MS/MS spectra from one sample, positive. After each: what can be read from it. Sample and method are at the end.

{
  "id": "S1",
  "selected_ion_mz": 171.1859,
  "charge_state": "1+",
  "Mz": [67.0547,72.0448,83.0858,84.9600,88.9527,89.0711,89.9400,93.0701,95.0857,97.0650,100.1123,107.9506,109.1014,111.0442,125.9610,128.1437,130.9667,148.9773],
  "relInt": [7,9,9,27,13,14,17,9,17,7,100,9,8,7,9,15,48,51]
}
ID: Likely formula C10H22N2 ([M+H]+, ion C10H23N2+). Much of the strong signal is not assigned to this ion. RT 0.1 min.

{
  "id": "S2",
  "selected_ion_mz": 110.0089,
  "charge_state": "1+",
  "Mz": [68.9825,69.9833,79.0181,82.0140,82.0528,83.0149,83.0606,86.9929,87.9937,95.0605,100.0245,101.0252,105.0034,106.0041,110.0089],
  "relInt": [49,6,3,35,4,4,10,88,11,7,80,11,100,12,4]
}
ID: Likely magnesium adduct ion: MgC3H4NO2+. RT 0.2 min.

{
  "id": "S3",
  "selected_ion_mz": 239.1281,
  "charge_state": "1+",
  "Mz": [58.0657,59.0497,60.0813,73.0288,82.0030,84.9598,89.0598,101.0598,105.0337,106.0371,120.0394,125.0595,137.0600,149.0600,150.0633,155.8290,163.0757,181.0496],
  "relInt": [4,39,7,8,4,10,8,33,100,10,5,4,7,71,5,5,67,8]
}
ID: Likely formula C13H18O4 ([M+H]+, ion C13H19O4+). RT 0.2 min.
Assigned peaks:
181.0496 = C9H9O4+ loss of C4H10
163.0757 = C10H11O2+ loss of C3H8O2
149.0600 = C9H9O2+ loss of C4H10O2
137.0600 = C8H9O2+
125.0595 = C7H9O2+
105.0337 = C7H5O+
101.0598 = C5H9O2+
89.0598 = C4H9O2+
73.0288 = C3H5O2+
59.0497 = C3H7O+

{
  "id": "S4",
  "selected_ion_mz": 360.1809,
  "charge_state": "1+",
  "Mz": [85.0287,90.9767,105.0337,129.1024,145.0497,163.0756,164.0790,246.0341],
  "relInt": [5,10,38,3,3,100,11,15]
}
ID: Tentatively Di(propylene glycol) dibenzoate, CC(COCC(C)OC(=O)c1ccccc1)OC(=O)c1ccccc1 (C20H22O5, [M+NH4]+). Likely class: Benzene and substituted derivatives. RT 0.2 min.
Chance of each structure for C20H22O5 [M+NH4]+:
0.60 Di(propylene glycol) dibenzoate, CC(COCC(C)OC(=O)c1ccccc1)OC(=O)c1ccccc1
0.14 2-(2-benzoyloxypropoxy)propyl benzoate, CC(COC(=O)c1ccccc1)OCC(C)OC(=O)c1ccccc1
0.06 2-(1-benzoyloxypropan-2-yloxy)propyl benzoate, CC(COC(=O)c1ccccc1)OC(C)COC(=O)c1ccccc1
0.04 3-(3-benzoyloxypropoxy)propyl benzoate, O=C(OCCCOCCCOC(=O)c1ccccc1)c1ccccc1
0.16 something else
Assigned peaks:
163.0756 = C10H11O2+
105.0337 = C7H5O+
85.0287 = C4H5O2+

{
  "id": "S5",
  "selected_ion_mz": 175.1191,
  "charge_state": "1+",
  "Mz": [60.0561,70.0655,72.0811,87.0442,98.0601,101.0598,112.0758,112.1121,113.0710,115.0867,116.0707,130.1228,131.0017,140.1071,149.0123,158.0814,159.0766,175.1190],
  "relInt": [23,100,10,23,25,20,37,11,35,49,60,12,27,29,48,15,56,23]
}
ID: Tentatively Arginine, NC(N)=NCCCC(N)C(=O)O (C6H14N4O2, [M+H]+). This scan alone may not settle the call. RT 0.2 min.
Chance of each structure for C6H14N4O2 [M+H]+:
0.55 Arginine, NC(N)=NCCCC(N)C(=O)O
0.03 5-amino-2-(diaminomethylideneamino)pentanoic acid, NCCCC(N=C(N)N)C(=O)O
0.42 something else
Assigned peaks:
175.1190 = C6H15N4O2+ precursor
116.0707 = C5H10NO2+ loss of CH5N3
115.0867 = C5H11N2O+ loss of CH4N2O
113.0710 = C5H9N2O+ loss of CH6N2O
98.0601 = C5H8NO+ loss of CH7N3O
87.0442 = C4H7O2+ loss of C2H8N4
72.0811 = C4H10N+
70.0655 = C4H8N+

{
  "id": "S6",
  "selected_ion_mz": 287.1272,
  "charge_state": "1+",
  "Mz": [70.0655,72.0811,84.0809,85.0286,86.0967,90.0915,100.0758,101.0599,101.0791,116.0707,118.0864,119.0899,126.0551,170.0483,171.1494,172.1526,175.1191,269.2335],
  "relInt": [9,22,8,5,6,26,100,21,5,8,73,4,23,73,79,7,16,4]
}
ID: Low-mass fragments fit 171.1494 C9H19N2O+, 126.0551 C6H8NO2+, 118.0864 C5H12NO2+, 116.0707 C5H10NO2+, 101.0599 C5H9O2+, 100.0758 C5H10NO+, 90.0915 C4H12NO+, 86.0967 C5H12N+, 84.0809 C5H10N+, 72.0811 C4H10N+, 70.0655 C4H8N+. Tentative formulas, best first: C12H20ClN4O2+ 0.21. RT 0.3 min.

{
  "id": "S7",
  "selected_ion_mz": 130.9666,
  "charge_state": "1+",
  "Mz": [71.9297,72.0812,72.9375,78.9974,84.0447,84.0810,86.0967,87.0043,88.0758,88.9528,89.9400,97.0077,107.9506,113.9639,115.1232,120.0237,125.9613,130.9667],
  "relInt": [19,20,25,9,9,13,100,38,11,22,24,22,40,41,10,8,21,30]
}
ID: Likely iron adduct ion: FeC2H5NO2+. RT 0.1 min.

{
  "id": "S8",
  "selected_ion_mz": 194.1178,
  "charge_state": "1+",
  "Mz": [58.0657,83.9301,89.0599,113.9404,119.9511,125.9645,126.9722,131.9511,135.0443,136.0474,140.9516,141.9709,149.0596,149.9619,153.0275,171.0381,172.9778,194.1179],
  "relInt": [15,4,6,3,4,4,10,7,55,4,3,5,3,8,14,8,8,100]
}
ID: Likely formula C11H15NO2 ([M+H]+, ion C11H16NO2+). RT 0.1 min.
Assigned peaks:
194.1179 = C11H16NO2+ precursor
149.0596 = C9H9O2+ loss of C2H7N
135.0443 = C8H7O2+ loss of C3H9N
58.0657 = C3H8N+

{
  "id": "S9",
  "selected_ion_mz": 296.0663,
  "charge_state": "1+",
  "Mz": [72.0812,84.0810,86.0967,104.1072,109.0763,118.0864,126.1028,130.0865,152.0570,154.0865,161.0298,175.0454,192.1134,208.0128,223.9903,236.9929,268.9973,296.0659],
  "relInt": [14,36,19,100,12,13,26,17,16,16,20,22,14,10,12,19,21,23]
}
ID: [M+K]+ of C8H20NO6P, probably Glycero-3-phosphocholine, C[N+](C)(C)CCOP(=O)([O-])OCC(O)CO. Likely class: Glycerophospholipids. This scan alone may not settle the call. RT 0.3 min.
Chance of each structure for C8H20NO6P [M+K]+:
0.81 Glycero-3-phosphocholine, C[N+](C)(C)CCOP(=O)([O-])OCC(O)CO
0.19 something else
Assigned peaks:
296.0659 = C8H20KNO6P+ precursor
236.9929 = C5H11KO6P+ from *CCOP(=O)([O-])OCC(O)CO
154.0865 = C8H12NO2+
130.0865 = C6H12NO2+
118.0864 = C5H12NO2+
104.1072 = C5H14NO+ choline
86.0967 = C5H12N+
84.0810 = C5H10N+
72.0812 = C4H10N+

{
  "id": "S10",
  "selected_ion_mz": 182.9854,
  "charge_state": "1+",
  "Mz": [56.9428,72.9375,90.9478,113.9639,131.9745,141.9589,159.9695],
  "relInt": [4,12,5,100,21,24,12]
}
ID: Likely inorganic or metal-containing ion. RT 0.1 min.

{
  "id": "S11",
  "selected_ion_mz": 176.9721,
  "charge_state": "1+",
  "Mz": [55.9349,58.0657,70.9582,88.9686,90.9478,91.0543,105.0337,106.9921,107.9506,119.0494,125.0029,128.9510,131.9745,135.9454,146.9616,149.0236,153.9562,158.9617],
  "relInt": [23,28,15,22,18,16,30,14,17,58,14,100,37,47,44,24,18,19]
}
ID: Likely inorganic or metal-containing ion. RT 0.1 min.

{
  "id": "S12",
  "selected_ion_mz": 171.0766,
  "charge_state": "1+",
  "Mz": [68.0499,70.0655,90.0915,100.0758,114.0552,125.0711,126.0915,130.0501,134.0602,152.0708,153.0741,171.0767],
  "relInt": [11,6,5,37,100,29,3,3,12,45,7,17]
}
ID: Likely formula C7H10N2O3 ([M+H]+, ion C7H11N2O3+). RT 0.3 min.
Assigned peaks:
171.0767 = C7H11N2O3+ precursor
125.0711 = C6H9N2O+ loss of CH2O2
114.0552 = C5H8NO2+ loss of C2H3NO
100.0758 = C5H10NO+ loss of C2HNO2
70.0655 = C4H8N+
68.0499 = C4H6N+

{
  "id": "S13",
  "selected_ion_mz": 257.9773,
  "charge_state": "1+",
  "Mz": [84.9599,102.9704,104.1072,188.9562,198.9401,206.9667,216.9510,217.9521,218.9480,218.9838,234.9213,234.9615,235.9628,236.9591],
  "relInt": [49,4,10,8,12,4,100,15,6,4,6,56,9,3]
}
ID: Likely inorganic or metal-containing ion. RT 0.2 min.

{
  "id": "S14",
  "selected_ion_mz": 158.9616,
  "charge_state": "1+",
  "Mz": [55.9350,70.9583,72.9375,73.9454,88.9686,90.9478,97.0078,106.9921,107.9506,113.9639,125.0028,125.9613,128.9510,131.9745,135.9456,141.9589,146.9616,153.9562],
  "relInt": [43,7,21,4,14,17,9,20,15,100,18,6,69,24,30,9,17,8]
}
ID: Likely inorganic or metal-containing ion. RT 0.1 min.

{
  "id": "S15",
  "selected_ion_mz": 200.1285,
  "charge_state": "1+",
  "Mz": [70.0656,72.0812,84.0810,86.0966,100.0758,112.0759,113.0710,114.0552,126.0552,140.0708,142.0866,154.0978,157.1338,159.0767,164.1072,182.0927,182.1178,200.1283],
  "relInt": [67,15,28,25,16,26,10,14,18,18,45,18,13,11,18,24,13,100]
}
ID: Likely formula C10H17NO3 ([M+H]+, ion C10H18NO3+). RT 0.3 min.
Assigned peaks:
200.1283 = C10H18NO3+ precursor
182.1178 = C10H16NO2+ loss of H2O
164.1072 = C10H14NO+ loss of 2 H2O
142.0866 = C7H12NO2+ loss of C3H6O
140.0708 = C7H10NO2+ loss of C3H8O
126.0552 = C6H8NO2+ loss of C4H10O
114.0552 = C5H8NO2+ loss of C5H10O
112.0759 = C6H10NO+ loss of C4H8O2
100.0758 = C5H10NO+
86.0966 = C5H12N+
84.0810 = C5H10N+
72.0812 = C4H10N+
70.0656 = C4H8N+

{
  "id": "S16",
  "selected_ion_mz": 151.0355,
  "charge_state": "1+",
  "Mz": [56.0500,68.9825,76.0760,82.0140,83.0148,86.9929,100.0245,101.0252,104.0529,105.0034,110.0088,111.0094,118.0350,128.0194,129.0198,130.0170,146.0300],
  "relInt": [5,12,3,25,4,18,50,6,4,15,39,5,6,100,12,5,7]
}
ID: Likely magnesium adduct ion: MgC5H7N2O2+. RT 0.2 min.

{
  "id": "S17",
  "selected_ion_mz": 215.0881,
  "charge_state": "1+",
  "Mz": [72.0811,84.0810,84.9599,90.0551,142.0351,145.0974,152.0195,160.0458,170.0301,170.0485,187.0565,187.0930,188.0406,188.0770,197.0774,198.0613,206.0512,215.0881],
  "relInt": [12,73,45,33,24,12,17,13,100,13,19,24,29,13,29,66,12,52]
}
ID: Mass differences fit NH3 to 198.0613, H2O to 197.0774, CO to 187.0930, C2H7N to 170.0301. Low-mass fragments fit 145.0974 C6H13N2O2+. RT 0.2 min.

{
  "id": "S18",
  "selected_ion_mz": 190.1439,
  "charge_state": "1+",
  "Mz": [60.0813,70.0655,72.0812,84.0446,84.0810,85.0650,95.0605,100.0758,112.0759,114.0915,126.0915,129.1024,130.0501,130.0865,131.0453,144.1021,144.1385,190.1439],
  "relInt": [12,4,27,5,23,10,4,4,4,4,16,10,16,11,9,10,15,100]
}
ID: Likely formula C9H19NO3 ([M+H]+, ion C9H20NO3+). RT 0.3 min.
Chance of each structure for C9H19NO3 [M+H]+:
0.12 C[N+](C)(C)C(CCCCO)C(=O)[O-] (in silico)
0.88 something else
Assigned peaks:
190.1439 = C9H20NO3+ precursor
144.1385 = C8H18NO+ loss of CH2O2
144.1021 = C7H14NO2+ loss of C2H6O
130.0865 = C6H12NO2+ loss of C3H8O
126.0915 = C7H12NO+ loss of C2H8O2
114.0915 = C6H12NO+ loss of C3H8O2
112.0759 = C6H10NO+ loss of C3H10O2
100.0758 = C5H10NO+ loss of C4H10O2
85.0650 = C5H9O+
84.0810 = C5H10N+
84.0446 = C4H6NO+
72.0812 = C4H10N+
70.0655 = C4H8N+
60.0813 = C3H10N+

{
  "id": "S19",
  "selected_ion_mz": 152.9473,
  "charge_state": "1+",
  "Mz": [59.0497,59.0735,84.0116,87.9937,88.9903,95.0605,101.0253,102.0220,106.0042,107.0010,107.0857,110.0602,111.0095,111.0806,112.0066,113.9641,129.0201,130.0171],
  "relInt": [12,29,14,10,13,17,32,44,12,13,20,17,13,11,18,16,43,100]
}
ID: No annotation. RT 0.1 min.

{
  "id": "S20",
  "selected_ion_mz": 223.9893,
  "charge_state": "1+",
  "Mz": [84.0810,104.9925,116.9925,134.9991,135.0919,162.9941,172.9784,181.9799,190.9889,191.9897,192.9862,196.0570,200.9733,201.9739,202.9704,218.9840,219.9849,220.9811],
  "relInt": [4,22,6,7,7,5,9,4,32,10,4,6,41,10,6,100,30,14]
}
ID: Likely metal adduct ion. RT 0.2 min.

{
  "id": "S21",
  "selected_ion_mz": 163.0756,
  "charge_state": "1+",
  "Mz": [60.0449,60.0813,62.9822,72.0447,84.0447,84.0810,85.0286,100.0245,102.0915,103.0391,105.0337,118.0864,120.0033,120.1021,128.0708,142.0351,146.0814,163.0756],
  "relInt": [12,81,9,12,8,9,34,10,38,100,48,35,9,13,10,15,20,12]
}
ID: The ion is C10H11O2+. This scan alone may not settle the call. RT 0.2 min.

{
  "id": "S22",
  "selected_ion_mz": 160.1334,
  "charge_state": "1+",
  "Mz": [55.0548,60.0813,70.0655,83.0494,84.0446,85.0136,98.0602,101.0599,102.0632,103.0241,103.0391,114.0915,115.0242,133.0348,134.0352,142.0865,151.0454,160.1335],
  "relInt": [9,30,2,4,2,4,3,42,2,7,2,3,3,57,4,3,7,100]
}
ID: The ion is C8H18NO2+. RT 0.3 min.
Assigned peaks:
160.1335 = C8H18NO2+ precursor
114.0915 = C6H12NO+ loss of C2H6O
101.0599 = C5H9O2+ loss of C3H9N
98.0602 = C5H8NO+ loss of C3H10O
83.0494 = C5H7O+ loss of C3H11NO
60.0813 = C3H10N+
55.0548 = C4H7+

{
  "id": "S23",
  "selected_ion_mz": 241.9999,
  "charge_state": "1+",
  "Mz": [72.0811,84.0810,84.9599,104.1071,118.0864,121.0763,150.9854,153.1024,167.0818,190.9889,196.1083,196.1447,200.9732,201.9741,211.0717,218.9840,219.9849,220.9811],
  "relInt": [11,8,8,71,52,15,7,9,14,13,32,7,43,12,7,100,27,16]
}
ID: Likely inorganic or metal-containing ion. This scan alone may not settle the call. RT 0.2 min.

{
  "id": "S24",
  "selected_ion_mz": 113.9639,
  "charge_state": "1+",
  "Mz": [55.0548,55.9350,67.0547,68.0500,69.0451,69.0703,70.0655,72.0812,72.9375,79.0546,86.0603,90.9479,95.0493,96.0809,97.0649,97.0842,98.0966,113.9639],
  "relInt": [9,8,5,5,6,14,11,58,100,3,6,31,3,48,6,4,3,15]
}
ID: Likely iron adduct ion: FeC2H4NO+. This scan alone may not settle the call. RT 0.1 min.

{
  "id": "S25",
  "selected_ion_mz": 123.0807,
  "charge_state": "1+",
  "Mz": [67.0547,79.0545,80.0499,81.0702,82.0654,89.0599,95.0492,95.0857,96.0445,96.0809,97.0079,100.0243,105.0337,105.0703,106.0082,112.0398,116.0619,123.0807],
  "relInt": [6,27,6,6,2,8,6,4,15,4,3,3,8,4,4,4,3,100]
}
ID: Likely formula C8H10O ([M+H]+, ion C8H11O+). RT 0.1 min.

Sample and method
Organism or sample type: Mus musculus
Acquired on: Q Exactive
Material: feces
Method: C18 positive mode DDA Q Exactive
Data set: Maternal Infant Mouse Antibiotics
